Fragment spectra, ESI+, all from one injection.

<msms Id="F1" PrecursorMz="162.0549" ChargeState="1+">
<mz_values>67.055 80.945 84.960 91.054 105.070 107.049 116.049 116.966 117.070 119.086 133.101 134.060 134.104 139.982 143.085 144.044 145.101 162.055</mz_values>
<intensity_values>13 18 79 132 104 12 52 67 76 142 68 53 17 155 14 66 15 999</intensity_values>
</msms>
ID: Likely formula C9H7NO2 ([M+H]+, ion C9H8NO2+). Retention 2.8 min.

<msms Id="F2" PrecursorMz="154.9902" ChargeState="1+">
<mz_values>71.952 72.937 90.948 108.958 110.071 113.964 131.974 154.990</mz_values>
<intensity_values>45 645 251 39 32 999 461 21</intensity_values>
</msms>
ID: Likely inorganic or metal-containing ion. Retention 2.8 min.

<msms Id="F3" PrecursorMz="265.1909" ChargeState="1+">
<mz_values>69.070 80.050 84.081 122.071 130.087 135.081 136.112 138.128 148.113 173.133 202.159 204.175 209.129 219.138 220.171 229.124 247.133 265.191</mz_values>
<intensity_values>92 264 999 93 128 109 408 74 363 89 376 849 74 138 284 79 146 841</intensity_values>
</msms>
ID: Tentative composition C15H25N2O2+. Retention 2.8 min.
Fragment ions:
- 69.070 = C5H9+
- 80.050 = C5H6N+
- 84.081 = C5H10N+
- 130.087 = C6H12NO2+
- 135.081 = C9H11O+
- 136.112 = C9H14N+
- 138.128 = C9H16N+
- 148.113 = C10H14N+
- 173.133 = C13H17+
- 202.159 = C14H20N+
- 204.175 = C14H22N+
- 219.138 = C14H19O2+
- 265.191 = precursor

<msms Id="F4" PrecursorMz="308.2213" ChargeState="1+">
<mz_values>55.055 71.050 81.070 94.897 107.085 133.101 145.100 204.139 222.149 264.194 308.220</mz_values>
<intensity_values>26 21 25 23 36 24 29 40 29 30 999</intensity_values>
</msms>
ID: Tentative composition C18H30NO3+. Retention 2.8 min.
Fragment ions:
- 55.055 = C4H7+
- 71.050 = C4H7O+
- 81.070 = C6H9+
- 107.085 = C8H11+
- 133.101 = C10H13+
- 145.100 = C11H13+
- 204.139 = C13H18NO+
- 222.149 = C13H20NO2+
- 308.220 = precursor
Candidates, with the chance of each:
- 10-Nitrolinoleic acid, CCCCCC=CCC(=CCCCCCCCC(=O)O)[N+](=O)[O-] as [M+H-H2O]+: 0.05
- CC12CCC3C(CCC4OC(=O)NCCC43C)C1CCC2O as [M+H]+: 0.04
- CC(C)C1C2OC(=O)C1C1CCC(C)(CN(C)C)C1(C)C2=O as [M+H]+: 0.03
- none of these: 0.88

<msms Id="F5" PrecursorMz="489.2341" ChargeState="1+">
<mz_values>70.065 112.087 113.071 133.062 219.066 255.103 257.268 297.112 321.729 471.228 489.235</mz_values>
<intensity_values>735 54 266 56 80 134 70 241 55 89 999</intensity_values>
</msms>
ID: By mass alone: 113.071 C5H9N2O+, 70.065 C4H8N+. Often a marker: 70.065 (proline immonium); isomers are possible. Retention 2.8 min.

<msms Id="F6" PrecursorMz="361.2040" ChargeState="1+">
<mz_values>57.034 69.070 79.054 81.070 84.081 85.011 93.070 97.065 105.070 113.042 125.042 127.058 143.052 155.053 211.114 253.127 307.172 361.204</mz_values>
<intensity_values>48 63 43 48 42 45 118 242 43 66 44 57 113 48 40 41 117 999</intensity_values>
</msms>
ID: Tentative composition C17H30NO7+. The selected precursor is its M+1 isotope peak. Retention 2.8 min.

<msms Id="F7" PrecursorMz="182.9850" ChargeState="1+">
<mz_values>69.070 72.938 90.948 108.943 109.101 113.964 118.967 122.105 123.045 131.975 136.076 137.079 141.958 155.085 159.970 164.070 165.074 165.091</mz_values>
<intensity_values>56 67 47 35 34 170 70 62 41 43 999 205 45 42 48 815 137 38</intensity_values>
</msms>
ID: No confident match or formula. Retention 2.8 min.

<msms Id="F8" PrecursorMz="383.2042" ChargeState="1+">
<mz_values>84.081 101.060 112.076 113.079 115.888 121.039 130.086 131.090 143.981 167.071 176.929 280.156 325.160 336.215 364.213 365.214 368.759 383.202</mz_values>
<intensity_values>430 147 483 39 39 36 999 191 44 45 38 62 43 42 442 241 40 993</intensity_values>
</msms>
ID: By mass alone: 130.086 C6H12NO2+, 112.076 C6H10NO+, 101.060 C5H9O2+, 84.081 C5H10N+. Often a marker: 84.081 (lysine or pipecolate immonium); isomers are possible. Retention 2.9 min.

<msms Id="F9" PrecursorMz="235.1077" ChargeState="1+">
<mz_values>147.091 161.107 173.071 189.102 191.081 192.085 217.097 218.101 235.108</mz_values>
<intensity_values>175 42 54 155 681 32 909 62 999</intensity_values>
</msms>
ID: [M+H]+ of C12H14N2O3; best candidate, uncertain: 4-(2-hydroxyethyl)-6,7-dimethyl-1H-quinoxaline-2,3-dione, Cc1cc2[nH]c(=O)c(=O)n(CCO)c2cc1C. Retention 2.9 min.
Fragment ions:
- 147.091 = C9H11N2+
- 161.107 = C10H13N2+
- 173.071 = C10H9N2O+
- 189.102 = C11H13N2O+
- 191.081 = C10H11N2O2+
- 217.097 = C12H13N2O2+
- 235.108 = precursor
Candidates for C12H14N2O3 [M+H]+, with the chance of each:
- 4-(2-hydroxyethyl)-6,7-dimethyl-1H-quinoxaline-2,3-dione, Cc1cc2[nH]c(=O)c(=O)n(CCO)c2cc1C: 0.56
- none of these: 0.44

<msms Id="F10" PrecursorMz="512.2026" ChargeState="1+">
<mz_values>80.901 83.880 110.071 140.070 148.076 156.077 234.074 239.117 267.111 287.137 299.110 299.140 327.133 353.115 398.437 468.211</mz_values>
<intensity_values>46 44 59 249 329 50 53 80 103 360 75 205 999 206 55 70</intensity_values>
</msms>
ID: Tentative composition C26H30N3O8+. Retention 2.9 min.
Fragment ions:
- 110.071 = C5H8N3+
- 140.070 = C7H10NO2+
- 148.076 = C9H10NO+
- 156.077 = C6H10N3O2+
- 239.117 = C15H15N2O+
- 287.137 = C13H21NO6+•
- 299.140 = C17H19N2O3+
- 327.133 = C18H19N2O4+
- 468.211 = C25H30N3O6+

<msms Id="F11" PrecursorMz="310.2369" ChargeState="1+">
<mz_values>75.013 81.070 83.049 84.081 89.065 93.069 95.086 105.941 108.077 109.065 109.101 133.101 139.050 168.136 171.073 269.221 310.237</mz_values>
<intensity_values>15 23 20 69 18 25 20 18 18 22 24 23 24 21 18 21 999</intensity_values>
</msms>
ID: Tentative composition C18H32NO3+. Retention 2.9 min.
Fragment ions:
- 81.070 = C6H9+
- 83.049 = C5H7O+
- 84.081 = C5H10N+
- 93.069 = C7H9+
- 95.086 = C7H11+
- 109.065 = C7H9O+
- 109.101 = C8H13+
- 133.101 = C10H13+
- 310.237 = precursor

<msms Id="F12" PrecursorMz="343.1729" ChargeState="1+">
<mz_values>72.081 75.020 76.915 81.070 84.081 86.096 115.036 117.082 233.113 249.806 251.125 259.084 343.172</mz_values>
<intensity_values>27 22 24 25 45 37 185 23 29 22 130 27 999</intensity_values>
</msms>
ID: By mass alone: 86.096 C5H12N+, 84.081 C5H10N+, 81.070 C6H9+, 72.081 C4H10N+. Often a marker: 86.096 (leucine or isoleucine immonium), 84.081 (lysine or pipecolate immonium); isomers are possible. Retention 2.9 min.

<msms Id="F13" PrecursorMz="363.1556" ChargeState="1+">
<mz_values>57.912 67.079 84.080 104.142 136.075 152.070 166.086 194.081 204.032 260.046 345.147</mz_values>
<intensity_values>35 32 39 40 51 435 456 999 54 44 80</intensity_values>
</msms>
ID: Tentative composition C18H23N2O6+. Retention 2.9 min.
Fragment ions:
- 136.075 = C8H10NO+
- 152.070 = C8H10NO2+
- 166.086 = C9H12NO2+
- 194.081 = C10H12NO3+

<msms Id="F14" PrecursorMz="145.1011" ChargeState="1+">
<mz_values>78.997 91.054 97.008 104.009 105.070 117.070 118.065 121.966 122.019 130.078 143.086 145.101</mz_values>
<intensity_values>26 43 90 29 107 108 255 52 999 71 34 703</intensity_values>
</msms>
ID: The ion is C11H13+. Some main peaks are unassigned, so the spectrum may be mixed. Retention 3.0 min.

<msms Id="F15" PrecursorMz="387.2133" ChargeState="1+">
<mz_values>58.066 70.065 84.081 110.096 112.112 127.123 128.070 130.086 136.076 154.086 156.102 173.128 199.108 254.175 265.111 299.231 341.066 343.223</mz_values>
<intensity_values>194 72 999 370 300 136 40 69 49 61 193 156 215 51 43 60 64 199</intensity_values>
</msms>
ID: Ranked ion formulas (unconfirmed): C19H27N6O3+ (score 0.12, explains 90%). Losses from the precursor: CO2 to 343.223. By mass alone: 173.128 C8H17N2O2+, 156.102 C8H14NO2+, 154.086 C8H12NO2+, 130.086 C6H12NO2+, 127.123 C7H15N2+, 112.112 C7H14N+, 110.096 C7H12N+, 84.081 C5H10N+, 70.065 C4H8N+, 58.066 C3H8N+. Often a marker: 84.081 (lysine or pipecolate immonium); isomers are possible. Retention 3.0 min.

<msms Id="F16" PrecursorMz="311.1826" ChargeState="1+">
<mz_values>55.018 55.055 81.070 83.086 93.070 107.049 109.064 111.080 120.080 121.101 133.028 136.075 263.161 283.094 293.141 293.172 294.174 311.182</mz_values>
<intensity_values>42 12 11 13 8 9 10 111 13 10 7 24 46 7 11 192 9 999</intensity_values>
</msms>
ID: Tentative composition C15H28NaO5+. Retention 3.0 min.
Fragment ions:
- 55.018 = C3H3O+
- 55.055 = C4H7+
- 81.070 = C6H9+
- 83.086 = C6H11+
- 93.070 = C7H9+
- 107.049 = C7H7O+
- 109.064 = C7H9O+
- 111.080 = C7H11O+
- 121.101 = C9H13+
- 263.161 = C14H24NaO3+
- 293.172 = C15H26NaO4+
- 311.182 = precursor

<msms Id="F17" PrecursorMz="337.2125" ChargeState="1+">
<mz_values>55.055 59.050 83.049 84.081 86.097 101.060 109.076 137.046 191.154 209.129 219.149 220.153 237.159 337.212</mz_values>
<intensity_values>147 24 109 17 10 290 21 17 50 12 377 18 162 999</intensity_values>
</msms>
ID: Tentative composition C18H29N2O4+. This scan alone may not settle the call. Retention 3.0 min.
Fragment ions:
- 55.055 = C4H7+
- 59.050 = C3H7O+
- 83.049 = C5H7O+
- 84.081 = C5H10N+
- 101.060 = C5H9O2+
- 109.076 = C6H9N2+
- 191.154 = C12H19N2+
- 219.149 = C13H19N2O+
- 237.159 = C13H21N2O2+
- 337.212 = precursor

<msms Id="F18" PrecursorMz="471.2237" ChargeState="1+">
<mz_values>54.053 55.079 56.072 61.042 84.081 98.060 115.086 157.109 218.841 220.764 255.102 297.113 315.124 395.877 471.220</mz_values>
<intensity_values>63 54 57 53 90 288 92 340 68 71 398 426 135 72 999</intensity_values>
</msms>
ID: Ranked ion formulas (unconfirmed): C24H31N4O6+ (score 0.13, explains 66%). By mass alone: 115.086 C5H11N2O+, 98.060 C5H8NO+, 84.081 C5H10N+. Often a marker: 84.081 (lysine or pipecolate immonium); isomers are possible. Retention 3.0 min.

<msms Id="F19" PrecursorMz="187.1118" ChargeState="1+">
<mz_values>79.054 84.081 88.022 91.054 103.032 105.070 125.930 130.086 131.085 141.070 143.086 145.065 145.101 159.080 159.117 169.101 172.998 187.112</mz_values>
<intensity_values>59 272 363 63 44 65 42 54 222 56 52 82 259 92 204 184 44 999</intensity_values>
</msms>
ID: Losses from the precursor: H2O to 169.101, CO to 159.117, C2H4 to 159.080, C2H2O to 145.101. By mass alone: 169.101 C13H13+, 159.117 C12H15+, 145.101 C11H13+, 141.070 C11H9+, 131.085 C10H11+, 105.070 C8H9+, 91.054 C7H7+, 79.054 C6H7+. Often a marker: 91.054 (benzyl or tropylium); isomers are possible. Retention 3.0 min.

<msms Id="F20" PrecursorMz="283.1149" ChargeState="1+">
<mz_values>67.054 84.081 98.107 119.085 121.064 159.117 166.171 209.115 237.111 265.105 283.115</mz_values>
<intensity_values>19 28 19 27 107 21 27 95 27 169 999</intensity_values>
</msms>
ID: Losses from the precursor: H2O to 265.105, C2H2O3 to 209.115. By mass alone: 159.117 C12H15+, 121.064 C8H9O+, 119.085 C9H11+, 84.081 C5H10N+, 67.054 C5H7+. Often a marker: 84.081 (lysine or pipecolate immonium); isomers are possible. Retention 3.1 min.

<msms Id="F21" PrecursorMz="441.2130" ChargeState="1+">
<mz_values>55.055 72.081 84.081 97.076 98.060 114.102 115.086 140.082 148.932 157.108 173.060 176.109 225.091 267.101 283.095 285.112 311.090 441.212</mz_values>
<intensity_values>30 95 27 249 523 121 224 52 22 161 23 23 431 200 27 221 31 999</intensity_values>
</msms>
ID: Likely formula C23H28N4O5 ([M+H]+, ion C23H29N4O5+). Retention 3.1 min.
Fragment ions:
- 55.055 = C4H7+
- 72.081 = C4H10N+
- 84.081 = C5H10N+
- 97.076 = C5H9N2+
- 98.060 = C5H8NO+
- 114.102 = C5H12N3+
- 115.086 = C5H11N2O+
- 140.082 = C6H10N3O+
- 157.108 = C6H13N4O+
- 173.060 = C11H9O2+
- 225.091 = C15H13O2+
- 267.101 = C17H15O3+
- 283.095 = C17H15O4+
- 285.112 = C17H17O4+
- 441.212 = precursor
Candidates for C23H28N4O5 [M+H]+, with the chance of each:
- N=C(N)NCCCCNC(=O)C1c2cc(CCC(=O)O)ccc2OC1c1ccc(O)cc1 (in silico): 0.13
- N=C(N)NCCCCNC(=O)C1C(c2ccc(O)cc2)C(C(=O)O)C1c1ccc(O)cc1 (in silico): 0.03
- none of these: 0.84

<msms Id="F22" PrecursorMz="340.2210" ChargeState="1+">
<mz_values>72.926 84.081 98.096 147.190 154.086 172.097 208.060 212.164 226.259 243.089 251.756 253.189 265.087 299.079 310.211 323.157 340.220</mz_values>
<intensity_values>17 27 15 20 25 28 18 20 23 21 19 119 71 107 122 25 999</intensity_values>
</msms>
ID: Losses from the precursor: CH2O to 310.211. By mass alone: 172.097 C8H14NO3+, 84.081 C5H10N+. Often a marker: 84.081 (lysine or pipecolate immonium); isomers are possible. Retention 3.1 min.

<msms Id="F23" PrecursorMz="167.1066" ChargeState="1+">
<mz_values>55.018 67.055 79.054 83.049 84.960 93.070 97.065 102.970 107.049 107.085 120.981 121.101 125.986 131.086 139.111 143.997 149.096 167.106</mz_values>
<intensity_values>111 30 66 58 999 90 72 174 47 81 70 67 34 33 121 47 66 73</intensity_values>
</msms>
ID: The ion is C10H15O2+. Some main peaks are unassigned, so the spectrum may be mixed. Retention 3.1 min.

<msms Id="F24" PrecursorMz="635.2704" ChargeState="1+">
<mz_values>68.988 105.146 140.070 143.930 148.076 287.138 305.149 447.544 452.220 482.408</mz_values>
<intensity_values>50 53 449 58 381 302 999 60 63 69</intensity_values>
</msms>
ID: Likely formula C31H40N2O12 ([M+H]+, ion C31H41N2O12+). The selected precursor is its M+2 isotope peak. Retention 3.1 min.

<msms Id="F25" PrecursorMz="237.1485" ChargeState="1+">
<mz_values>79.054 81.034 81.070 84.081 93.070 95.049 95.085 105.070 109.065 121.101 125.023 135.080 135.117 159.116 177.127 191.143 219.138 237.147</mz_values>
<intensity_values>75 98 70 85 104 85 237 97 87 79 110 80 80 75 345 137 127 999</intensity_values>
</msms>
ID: Losses from the precursor: H2O to 219.138, CH2O2 to 191.143, C2H4O2 to 177.127. By mass alone: 159.116 C12H15+, 135.117 C10H15+, 135.080 C9H11O+, 125.023 C6H5O3+, 121.101 C9H13+, 109.065 C7H9O+, 105.070 C8H9+, 95.085 C7H11+, 95.049 C6H7O+, 93.070 C7H9+, 84.081 C5H10N+, 81.070 C6H9+, 81.034 C5H5O+, 79.054 C6H7+. Often a marker: 84.081 (lysine or pipecolate immonium); isomers are possible. Retention 3.1 min.

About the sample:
Organism: Mus musculus
Mass spectrometer: Q Exactive
Preparation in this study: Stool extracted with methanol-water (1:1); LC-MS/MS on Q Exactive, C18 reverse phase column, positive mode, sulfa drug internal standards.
Sample metadata: sleep: ad libitum; strain: C57BL/6N; time: post stress; treatment: BBS (control); method: C18 reverse phase, positive mode, Q Exactive; latitude and longitude as deposited: 42.06 N, 87.67 W; material: stool; extract: methanol-water (1:1)
Title: ONR Primary - Stool
